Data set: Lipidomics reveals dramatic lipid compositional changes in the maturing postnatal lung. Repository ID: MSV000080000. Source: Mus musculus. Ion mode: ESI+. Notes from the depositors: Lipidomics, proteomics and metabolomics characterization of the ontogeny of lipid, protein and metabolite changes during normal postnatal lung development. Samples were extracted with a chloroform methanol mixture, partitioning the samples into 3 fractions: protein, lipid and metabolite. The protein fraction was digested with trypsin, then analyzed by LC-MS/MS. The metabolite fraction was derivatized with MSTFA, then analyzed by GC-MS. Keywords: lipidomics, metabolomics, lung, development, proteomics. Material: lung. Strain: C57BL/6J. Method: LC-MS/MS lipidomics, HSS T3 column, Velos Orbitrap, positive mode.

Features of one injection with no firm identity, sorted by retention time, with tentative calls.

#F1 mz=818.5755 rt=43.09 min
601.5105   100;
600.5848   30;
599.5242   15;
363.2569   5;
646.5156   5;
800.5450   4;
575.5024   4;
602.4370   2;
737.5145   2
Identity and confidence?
Tentatively the lipid PC 36:3;O2 (C44H82NO10P, [M+H]+). The selected precursor is its M+2 isotope peak.

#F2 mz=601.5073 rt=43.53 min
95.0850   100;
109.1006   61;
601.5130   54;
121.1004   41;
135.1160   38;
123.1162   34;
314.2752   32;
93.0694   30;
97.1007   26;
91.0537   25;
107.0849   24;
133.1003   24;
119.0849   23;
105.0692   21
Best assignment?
Low-mass fragments fit 135.1160 C10H15+, 133.1003 C10H13+, 123.1162 C9H15+, 121.1004 C9H13+, 119.0849 C9H11+, 109.1006 C8H13+, 107.0849 C8H11+, 105.0692 C8H9+, 97.1007 C7H13+, 95.0850 C7H11+, 93.0694 C7H9+, 91.0537 C7H7+. Commonly read as 91.0537 (benzyl or tropylium), though other structures fit. Formula candidates: C34H69N2O6+ 0.11.

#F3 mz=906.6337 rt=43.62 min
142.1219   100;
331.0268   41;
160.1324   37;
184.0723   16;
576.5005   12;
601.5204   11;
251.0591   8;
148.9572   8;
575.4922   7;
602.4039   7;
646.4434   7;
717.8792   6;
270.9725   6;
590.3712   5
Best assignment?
Low-mass fragments fit 160.1324 C8H18NO2+, 142.1219 C8H16NO+.

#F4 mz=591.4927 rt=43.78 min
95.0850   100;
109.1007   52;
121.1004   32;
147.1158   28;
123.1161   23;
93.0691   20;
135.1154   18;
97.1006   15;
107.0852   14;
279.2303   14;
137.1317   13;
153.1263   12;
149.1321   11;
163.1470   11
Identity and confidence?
Best ion formula, uncertain: C37H67O5+.
Peak formulas, by exact mass: 93.0691 C7H9+; 95.0850 C7H11+; 97.1006 C7H13+; 107.0852 C8H11+; 109.1007 C8H13+; 121.1004 C9H13+; 123.1161 C9H15+; 135.1154 C10H15+; 137.1317 C10H17+; 147.1158 C11H15+; 149.1321 C11H17+; 153.1263 C10H17O+; 163.1470 C12H19+; 279.2303 C18H31O2+

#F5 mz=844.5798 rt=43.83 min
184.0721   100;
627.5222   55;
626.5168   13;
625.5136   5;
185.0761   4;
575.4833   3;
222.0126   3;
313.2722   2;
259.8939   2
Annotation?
Best ion formula, uncertain: C49H83NO8P+. Likely class: Glycerophospholipids.
Peak formulas, by exact mass: 184.0721 C5H15NO4P+

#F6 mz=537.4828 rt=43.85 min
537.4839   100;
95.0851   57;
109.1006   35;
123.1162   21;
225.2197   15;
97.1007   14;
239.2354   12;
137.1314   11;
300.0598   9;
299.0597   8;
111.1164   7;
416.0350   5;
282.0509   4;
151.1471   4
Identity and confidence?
Best ion formula, uncertain: C34H65O4+.
Peak formulas, by exact mass: 95.0851 C7H11+; 97.1007 C7H13+; 109.1006 C8H13+; 111.1164 C8H15+; 123.1162 C9H15+; 137.1314 C10H17+; 151.1471 C11H19+; 225.2197 C15H29O+; 239.2354 C16H31O+; 537.4839 C34H65O4+ precursor

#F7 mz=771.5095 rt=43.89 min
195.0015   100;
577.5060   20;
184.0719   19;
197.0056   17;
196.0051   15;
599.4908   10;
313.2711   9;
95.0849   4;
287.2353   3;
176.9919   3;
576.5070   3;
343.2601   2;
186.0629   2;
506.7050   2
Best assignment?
Best ion formula, uncertain: C40H77NaO10P+.
Peak formulas, by exact mass: 95.0849 C7H11+; 184.0719 C9H12O4+•; 195.0015 C3H9NaO6P+; 313.2711 C19H37O3+

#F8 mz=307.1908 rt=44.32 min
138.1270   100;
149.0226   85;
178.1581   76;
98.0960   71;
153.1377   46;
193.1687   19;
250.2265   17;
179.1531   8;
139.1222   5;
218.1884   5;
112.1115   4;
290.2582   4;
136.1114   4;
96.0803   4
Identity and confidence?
Low-mass fragments fit 153.1377 C9H17N2+, 138.1270 C9H16N+, 98.0960 C6H12N+.
